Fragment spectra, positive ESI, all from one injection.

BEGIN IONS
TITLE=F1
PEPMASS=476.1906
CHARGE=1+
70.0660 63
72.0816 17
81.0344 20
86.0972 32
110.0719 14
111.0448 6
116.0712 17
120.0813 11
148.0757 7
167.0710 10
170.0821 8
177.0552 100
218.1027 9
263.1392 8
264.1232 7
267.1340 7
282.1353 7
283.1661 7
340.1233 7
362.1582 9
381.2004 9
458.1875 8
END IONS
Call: Small ions: 170.0821 C8H12NO3+, 120.0813 C8H10N+, 116.0712 C5H10NO2+, 111.0448 C6H7O2+, 110.0719 C5H8N3+, 86.0972 C5H12N+, 81.0344 C5H5O+, 72.0816 C4H10N+, 70.0660 C4H8N+. Possible markers: 86.0972 (leucine or isoleucine immonium), 70.0660 (proline immonium). Eluted at 485 s.

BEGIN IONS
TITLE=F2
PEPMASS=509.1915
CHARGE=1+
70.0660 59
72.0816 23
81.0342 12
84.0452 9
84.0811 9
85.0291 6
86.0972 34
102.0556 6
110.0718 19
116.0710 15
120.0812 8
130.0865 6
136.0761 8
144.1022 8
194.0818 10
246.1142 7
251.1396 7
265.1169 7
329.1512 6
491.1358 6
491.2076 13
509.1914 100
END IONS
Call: Small ions: 136.0761 C8H10NO+, 120.0812 C8H10N+, 116.0710 C5H10NO2+, 110.0718 C5H8N3+, 102.0556 C4H8NO2+, 86.0972 C5H12N+, 85.0291 C4H5O2+, 84.0811 C5H10N+, 84.0452 C4H6NO+, 81.0342 C5H5O+, 72.0816 C4H10N+, 70.0660 C4H8N+. Possible markers: 110.0718 (histidine immonium), 86.0972 (leucine or isoleucine immonium), 84.0811 (lysine or pipecolate immonium). Formula candidates: C27H29N2O8+ (score 0.34, explains 85%). Eluted at 485 s.

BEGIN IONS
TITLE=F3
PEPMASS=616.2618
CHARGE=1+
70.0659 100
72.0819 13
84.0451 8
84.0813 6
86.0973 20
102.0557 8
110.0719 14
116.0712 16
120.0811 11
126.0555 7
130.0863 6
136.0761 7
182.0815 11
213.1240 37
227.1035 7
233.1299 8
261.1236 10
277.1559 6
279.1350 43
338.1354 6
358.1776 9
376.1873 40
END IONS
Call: Small ions: 136.0761 C8H10NO+, 126.0555 C6H8NO2+, 120.0811 C8H10N+, 116.0712 C5H10NO2+, 110.0719 C5H8N3+, 102.0557 C4H8NO2+, 86.0973 C5H12N+, 84.0813 C5H10N+, 84.0451 C4H6NO+, 70.0659 C4H8N+. Possible markers: 86.0973 (leucine or isoleucine immonium), 70.0659 (proline immonium). Eluted at 486 s.

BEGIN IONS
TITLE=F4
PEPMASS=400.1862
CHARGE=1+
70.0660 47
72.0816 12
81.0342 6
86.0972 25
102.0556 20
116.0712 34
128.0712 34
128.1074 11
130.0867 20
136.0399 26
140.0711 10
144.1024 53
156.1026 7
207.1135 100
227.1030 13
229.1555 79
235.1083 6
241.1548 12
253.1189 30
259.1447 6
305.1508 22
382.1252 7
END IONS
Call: Formula candidates: C21H26N3O5+ (score 0.75, explains 94%). The first would be C21H25N3O5 as [M+H]+. Under C21H26N3O5+: peaks explained: 305.1508 C16H21N2O4+, 259.1447 C15H19N2O2+, 253.1189 C12H17N2O4+, 235.1083 C12H15N2O3+, 229.1555 C11H21N2O3+, 227.1030 C10H15N2O4+, 207.1135 C11H15N2O2+, 156.1026 C8H14NO2+, 144.1024 C7H14NO2+, 140.0711 C7H10NO2+, 136.0399 C7H6NO2+, 130.0867 C6H12NO2+, 128.1074 C7H14NO+, 128.0712 C6H10NO2+, 116.0712 C5H10NO2+, 102.0556 C4H8NO2+, 86.0972 C5H12N+, 81.0342 C5H5O+, 72.0816 C4H10N+, 70.0660 C4H8N+. Eluted at 486 s.

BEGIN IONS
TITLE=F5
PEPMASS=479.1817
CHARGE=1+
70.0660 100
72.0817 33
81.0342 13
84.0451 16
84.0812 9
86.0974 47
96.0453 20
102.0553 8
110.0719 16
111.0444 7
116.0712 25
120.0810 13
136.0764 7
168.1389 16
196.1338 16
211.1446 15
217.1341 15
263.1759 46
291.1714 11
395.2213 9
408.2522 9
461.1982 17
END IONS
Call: Small ions: 168.1389 C10H18NO+, 136.0764 C8H10NO+, 120.0810 C8H10N+, 116.0712 C5H10NO2+, 111.0444 C6H7O2+, 110.0719 C5H8N3+, 102.0553 C4H8NO2+, 96.0453 C5H6NO+, 86.0974 C5H12N+, 84.0812 C5H10N+, 84.0451 C4H6NO+, 81.0342 C5H5O+, 72.0817 C4H10N+, 70.0660 C4H8N+. Possible markers: 110.0719 (histidine immonium), 86.0974 (leucine or isoleucine immonium), 84.0451 (glutamate or glutamine fragment). Formula candidates: C26H27N2O7+ (score 0.34, explains 84%). Eluted at 487 s.

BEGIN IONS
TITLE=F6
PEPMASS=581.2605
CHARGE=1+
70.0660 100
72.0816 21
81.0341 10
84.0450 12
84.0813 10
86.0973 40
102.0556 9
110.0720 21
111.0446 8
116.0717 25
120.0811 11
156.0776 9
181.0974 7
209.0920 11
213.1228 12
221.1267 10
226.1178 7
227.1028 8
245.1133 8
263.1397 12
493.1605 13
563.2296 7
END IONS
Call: Small ions: 156.0776 C6H10N3O2+, 120.0811 C8H10N+, 116.0717 C5H10NO2+, 111.0446 C6H7O2+, 110.0720 C5H8N3+, 102.0556 C4H8NO2+, 86.0973 C5H12N+, 84.0813 C5H10N+, 84.0450 C4H6NO+, 81.0341 C5H5O+, 72.0816 C4H10N+, 70.0660 C4H8N+. Possible markers: 110.0720 (histidine immonium), 86.0973 (leucine or isoleucine immonium), 70.0660 (proline immonium). Eluted at 487 s.

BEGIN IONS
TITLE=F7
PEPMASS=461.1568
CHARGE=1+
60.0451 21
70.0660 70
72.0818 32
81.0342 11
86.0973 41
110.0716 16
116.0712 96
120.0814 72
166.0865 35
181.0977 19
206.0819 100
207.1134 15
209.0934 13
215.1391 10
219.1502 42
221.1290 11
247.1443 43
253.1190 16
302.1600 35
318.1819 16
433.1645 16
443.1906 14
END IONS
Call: Losses from the precursor: CO to 433.1645. Small ions: 120.0814 C8H10N+, 116.0712 C5H10NO2+, 110.0716 C5H8N3+, 86.0973 C5H12N+, 81.0342 C5H5O+, 70.0660 C4H8N+, 60.0451 C2H6NO+. Possible markers: 120.0814 (phenylalanine immonium), 110.0716 (histidine immonium), 86.0973 (leucine or isoleucine immonium). Eluted at 488 s.

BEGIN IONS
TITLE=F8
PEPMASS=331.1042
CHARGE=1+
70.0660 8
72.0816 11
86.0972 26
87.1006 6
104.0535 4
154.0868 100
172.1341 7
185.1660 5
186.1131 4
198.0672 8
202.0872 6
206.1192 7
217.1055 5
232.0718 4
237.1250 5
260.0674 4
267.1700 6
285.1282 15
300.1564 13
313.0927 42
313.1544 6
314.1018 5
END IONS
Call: Tentative composition C15H15N4O5+. Eluted at 488 s.

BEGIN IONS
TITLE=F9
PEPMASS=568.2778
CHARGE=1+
70.0660 46 C4H8N+
72.0814 6 C4H10N+
84.0452 4 C4H6NO+
86.0973 16 C5H12N+
101.0715 4 C4H9N2O+
110.0721 7 C5H8N3+
116.0712 19 C5H10NO2+
169.1336 5 C9H17N2O+
183.0925 38 C12H11N2+
183.1497 4 C10H19N2O+
197.1292 4
211.1449 4 C11H19N2O2+
213.1244 7 C10H17N2O3+
226.1190 4 C10H16N3O3+
227.1033 7 C10H15N2O4+
229.1554 6 C11H21N2O3+
245.1125 9
312.1354 58 C17H18N3O3+
340.1301 100 C18H18N3O4+
425.2203 69 C23H29N4O4+
453.2152 49 C24H29N4O5+
568.2698 27
END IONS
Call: C29H38N5O7+; most likely C29H37N5O7 as [M+H]+. No structure assigned. Estimated probability 0.86. Eluted at 488 s.

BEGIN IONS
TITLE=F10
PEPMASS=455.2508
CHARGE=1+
70.0660 27 C4H8N+
72.0817 11 C4H10N+
81.0343 6 C5H5O+
86.0972 20 C5H12N+
97.0290 5 C5H5O2+
110.0722 6 C5H8N3+
116.0711 11 C5H10NO2+
120.0815 7 C8H10N+
136.0762 6 C8H10NO+
239.1759 5 C13H23N2O2+
244.0991 4
252.1599 45 C14H22NO3+
253.1555 8 C13H21N2O3+
269.1869 4 C14H25N2O3+
293.1296 12 C18H17N2O2+
311.1396 15 C18H19N2O3+
321.1263 5
409.2477 6 C20H33N4O5+ (CH2O2 lost)
419.1651 8
437.1737 8
437.2396 17
455.2505 100 precursor
END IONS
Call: Tentative composition C21H35N4O7+. Estimated probability 0.72. Eluted at 489 s.

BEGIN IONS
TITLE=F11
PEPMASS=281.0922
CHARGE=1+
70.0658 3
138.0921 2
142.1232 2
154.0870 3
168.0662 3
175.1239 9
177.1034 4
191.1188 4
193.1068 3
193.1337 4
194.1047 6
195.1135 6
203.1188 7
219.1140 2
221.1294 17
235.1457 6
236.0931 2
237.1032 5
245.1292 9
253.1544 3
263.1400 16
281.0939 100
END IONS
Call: Losses from the precursor: CO2 to 237.1032. Small ions: 154.0870 C8H12NO2+, 142.1232 C8H16NO+, 138.0921 C8H12NO+, 70.0658 C4H8N+. Possible markers: 70.0658 (proline immonium). Eluted at 489 s.

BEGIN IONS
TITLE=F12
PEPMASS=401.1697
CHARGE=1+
70.0659 36 C4H8N+
71.0691 6
72.0816 16 C4H10N+
81.0340 6 C5H5O+
84.0447 5 C4H6NO+
86.0972 37 C5H12N+
102.0557 12 C4H8NO2+
107.0495 5 C7H7O+
110.0715 5
116.0713 14 C5H10NO2+
120.0809 5 C8H10N+
128.0712 15 C6H10NO2+
129.0737 5
130.0506 10 C5H8NO3+
144.1024 23 C7H14NO2+
145.1061 10
147.0769 13 C5H11N2O3+
229.1556 24
230.1599 29
244.0974 10 C14H14NO3+
383.1636 10
401.1714 100 precursor
END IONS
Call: Tentative composition C21H25N2O6+. A better scan would help confirm this. Estimated probability 0.65. Eluted at 491 s.

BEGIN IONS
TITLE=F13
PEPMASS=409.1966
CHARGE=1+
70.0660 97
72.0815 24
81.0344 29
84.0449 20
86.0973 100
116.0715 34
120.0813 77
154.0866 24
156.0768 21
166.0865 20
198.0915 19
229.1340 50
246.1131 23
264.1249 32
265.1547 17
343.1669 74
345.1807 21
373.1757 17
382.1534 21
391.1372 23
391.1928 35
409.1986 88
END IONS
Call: Losses from the precursor: C6H12O6 to 229.1340. Small ions: 154.0866 C8H12NO2+, 120.0813 C8H10N+, 116.0715 C5H10NO2+, 86.0973 C5H12N+, 84.0449 C4H6NO+, 81.0344 C5H5O+, 72.0815 C4H10N+, 70.0660 C4H8N+. Possible markers: 120.0813 (phenylalanine immonium), 86.0973 (leucine or isoleucine immonium), 84.0449 (glutamate or glutamine fragment). Formula candidates: C20H29N2O7+ (score 0.29, explains 80%). Eluted at 491 s.

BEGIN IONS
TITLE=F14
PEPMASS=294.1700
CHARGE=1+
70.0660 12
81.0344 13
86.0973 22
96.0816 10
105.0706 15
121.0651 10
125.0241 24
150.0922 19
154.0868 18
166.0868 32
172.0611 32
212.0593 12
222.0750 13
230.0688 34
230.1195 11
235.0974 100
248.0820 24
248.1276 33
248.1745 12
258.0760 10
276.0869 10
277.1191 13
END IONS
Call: Losses from the precursor: C3H9N to 235.0974. Small ions: 154.0868 C8H12NO2+, 150.0922 C9H12NO+, 125.0241 C6H5O3+, 121.0651 C8H9O+, 105.0706 C8H9+, 96.0816 C6H10N+, 86.0973 C5H12N+, 81.0344 C5H5O+, 70.0660 C4H8N+. Possible markers: 86.0973 (leucine or isoleucine immonium). Eluted at 491 s.

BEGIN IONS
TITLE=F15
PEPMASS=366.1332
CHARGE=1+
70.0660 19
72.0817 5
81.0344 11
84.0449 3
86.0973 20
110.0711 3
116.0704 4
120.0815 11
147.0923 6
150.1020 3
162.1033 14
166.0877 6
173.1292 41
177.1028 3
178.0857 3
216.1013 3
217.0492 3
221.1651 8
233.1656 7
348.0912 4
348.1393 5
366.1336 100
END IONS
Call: Small ions: 173.1292 C8H17N2O2+, 166.0877 C9H12NO2+, 162.1033 C9H12N3+, 147.0923 C9H11N2+, 120.0815 C8H10N+, 86.0973 C5H12N+, 84.0449 C4H6NO+, 81.0344 C5H5O+, 72.0817 C4H10N+, 70.0660 C4H8N+. Possible markers: 120.0815 (phenylalanine immonium), 86.0973 (leucine or isoleucine immonium), 70.0660 (proline immonium). Eluted at 491 s.

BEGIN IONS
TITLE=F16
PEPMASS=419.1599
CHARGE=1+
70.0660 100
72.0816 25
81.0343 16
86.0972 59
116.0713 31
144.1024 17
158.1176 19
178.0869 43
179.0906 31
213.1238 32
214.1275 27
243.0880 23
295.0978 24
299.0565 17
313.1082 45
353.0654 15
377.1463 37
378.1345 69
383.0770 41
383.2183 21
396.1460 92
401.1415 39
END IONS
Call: Small ions: 144.1024 C7H14NO2+, 116.0713 C5H10NO2+, 86.0972 C5H12N+, 81.0343 C5H5O+, 72.0816 C4H10N+, 70.0660 C4H8N+. Possible markers: 86.0972 (leucine or isoleucine immonium), 70.0660 (proline immonium). Eluted at 492 s.

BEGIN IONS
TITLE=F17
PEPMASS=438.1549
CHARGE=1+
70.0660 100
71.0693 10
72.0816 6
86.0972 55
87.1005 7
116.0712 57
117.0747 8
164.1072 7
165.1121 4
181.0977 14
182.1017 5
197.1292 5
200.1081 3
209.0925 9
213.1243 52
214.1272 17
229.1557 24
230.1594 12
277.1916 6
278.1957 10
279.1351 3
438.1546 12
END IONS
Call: Small ions: 116.0712 C5H10NO2+, 86.0972 C5H12N+, 72.0816 C4H10N+, 70.0660 C4H8N+. Possible markers: 86.0972 (leucine or isoleucine immonium), 70.0660 (proline immonium). Eluted at 492 s.

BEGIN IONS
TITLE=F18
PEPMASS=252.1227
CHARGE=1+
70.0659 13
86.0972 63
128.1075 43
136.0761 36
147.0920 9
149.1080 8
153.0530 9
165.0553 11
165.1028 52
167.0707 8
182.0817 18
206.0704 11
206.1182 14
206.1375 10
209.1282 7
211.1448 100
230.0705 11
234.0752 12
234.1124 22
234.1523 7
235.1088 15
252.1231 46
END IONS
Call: C13H18NO4+; most likely C13H17NO4 as [M+H]+. No structure assigned. Eluted at 493 s.

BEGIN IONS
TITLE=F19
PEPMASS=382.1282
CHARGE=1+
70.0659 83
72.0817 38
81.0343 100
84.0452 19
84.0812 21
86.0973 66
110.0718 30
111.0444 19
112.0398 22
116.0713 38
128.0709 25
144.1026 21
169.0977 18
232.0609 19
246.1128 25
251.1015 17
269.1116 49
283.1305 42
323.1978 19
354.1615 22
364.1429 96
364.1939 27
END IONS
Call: Small ions: 169.0977 C8H13N2O2+, 144.1026 C7H14NO2+, 128.0709 C6H10NO2+, 116.0713 C5H10NO2+, 112.0398 C5H6NO2+, 111.0444 C6H7O2+, 110.0718 C5H8N3+, 86.0973 C5H12N+, 84.0812 C5H10N+, 84.0452 C4H6NO+, 81.0343 C5H5O+, 72.0817 C4H10N+, 70.0659 C4H8N+. Possible markers: 110.0718 (histidine immonium), 86.0973 (leucine or isoleucine immonium), 84.0812 (lysine or pipecolate immonium). Eluted at 493 s.

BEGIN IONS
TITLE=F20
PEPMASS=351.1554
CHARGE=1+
70.0659 16 C4H8N+
81.0343 13 C5H5O+
86.0973 42 C5H12N+
87.1005 13
112.1128 10 C7H14N+
120.0813 10 C8H10N+
144.1025 9 C7H14NO2+
157.1341 47 C8H17N2O+
158.1182 100 C8H16NO2+
158.1373 32
166.0871 10 C9H12NO2+
167.0902 5
176.0716 4 C10H10NO2+
177.0551 16 C10H9O3+
181.0984 4 C9H13N2O2+
186.1320 5
192.1028 8 C11H14NO2+
220.0989 4
273.1236 4 C15H17N2O3+ (C2H6O3 lost)
288.1238 23 C16H18NO4+ (CH5NO2 lost)
305.1884 7
333.1447 5
END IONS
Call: Tentative composition C17H23N2O6+. Estimated probability 0.80. Eluted at 493 s.

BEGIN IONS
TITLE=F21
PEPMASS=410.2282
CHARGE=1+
70.0660 39 C4H8N+
72.0817 19 C4H10N+
81.0342 17 C5H5O+
86.0972 41 C5H12N+
96.0451 41 C5H6NO+
116.0712 15 C5H10NO2+
170.1177 19 C9H16NO2+
179.0710 12 C10H11O3+
198.1133 13 C10H16NO3+
251.1396 59 C13H19N2O3+
265.1554 28 C14H21N2O3+
293.1509 11 C15H21N2O4+
297.1470 15 C14H21N2O5+
311.1620 16 C15H23N2O5+ (C5H9NO lost)
344.1706 11
347.1039 14
354.1607 18
364.1461 16
382.1571 68
392.1485 25
393.1053 32
410.2294 100 precursor
END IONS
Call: C20H32N3O6+; most likely C20H31N3O6 as [M+H]+. No structure assigned. A better scan would help confirm this. Estimated probability 0.78. Eluted at 493 s.

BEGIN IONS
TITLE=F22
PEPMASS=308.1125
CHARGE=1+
69.0343 6 C4H5O+
69.0708 5 C5H9+
70.0661 6 C4H8N+
77.0400 6
145.0285 8 C9H5O2+
156.0658 8 C7H10NO3+
163.1244 5
176.0346 9 C9H6NO3+
177.0552 100 C10H9O3+
188.0350 6 C10H6NO3+
192.0883 8 C7H14NO5+
193.0965 27
194.0818 48 C10H12NO3+
194.1013 32
221.0793 71
244.0976 32 C14H14NO3+ (CH2O2 + H2O lost)
262.1082 14 C14H16NO4+ (CH2O2 lost)
262.1895 5
280.1569 6
290.1042 13 C15H16NO5+ (H2O lost)
290.1503 21
291.0761 8
END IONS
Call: C15H18NO6+; most likely C15H17NO6 as [M+H]+. No structure assigned. Estimated probability 0.83. Eluted at 494 s.

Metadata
Source given for the study: cereal vinegar sediment (food)
Acquired on: Q Exactive HF-X
Study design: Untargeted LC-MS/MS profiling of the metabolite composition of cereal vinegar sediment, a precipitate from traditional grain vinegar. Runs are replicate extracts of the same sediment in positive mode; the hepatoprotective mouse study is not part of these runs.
Extract: 80% methanol
Method: positive mode, HSS T3, Q Exactive HF-X
Material: cereal vinegar sediment
Study: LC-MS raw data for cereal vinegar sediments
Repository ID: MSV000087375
